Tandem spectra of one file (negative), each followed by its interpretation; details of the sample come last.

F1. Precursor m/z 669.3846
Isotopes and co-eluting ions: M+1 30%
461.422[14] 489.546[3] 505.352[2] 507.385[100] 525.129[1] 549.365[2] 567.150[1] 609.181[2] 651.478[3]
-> Ranked ion formulas (unconfirmed): C29H58N4O11P-, score 0.32. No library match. Elutes at 3510 s. Collision energy 35.

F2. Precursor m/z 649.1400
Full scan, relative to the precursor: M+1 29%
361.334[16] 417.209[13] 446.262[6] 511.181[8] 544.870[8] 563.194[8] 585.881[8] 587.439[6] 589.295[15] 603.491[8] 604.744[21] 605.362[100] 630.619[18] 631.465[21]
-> Ion formula probably C29H29O17-. Much of the strong signal is not assigned to this ion. Elutes at 3509 s. Collision energy 35.

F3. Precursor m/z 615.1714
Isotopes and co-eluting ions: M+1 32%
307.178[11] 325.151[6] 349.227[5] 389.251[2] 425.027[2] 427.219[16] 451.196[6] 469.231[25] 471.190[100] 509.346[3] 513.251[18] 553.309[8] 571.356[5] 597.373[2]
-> Ranked ion formulas (unconfirmed): C22H37N2O14P2-, score 0.19. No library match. Elutes at 3502 s. Collision energy 35.

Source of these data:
Listed for the study as a whole: Petroselinum crispum, blank sample
Instrument: LTQ-FT (Thermo Fisher Scientific)
This injection: organism: Petroselinum crispum; tissue: shoot; cultivar: Paramount; treatment: cultivation shelf grown, 34S labeled
Data set: LC-MS analysis of parsley
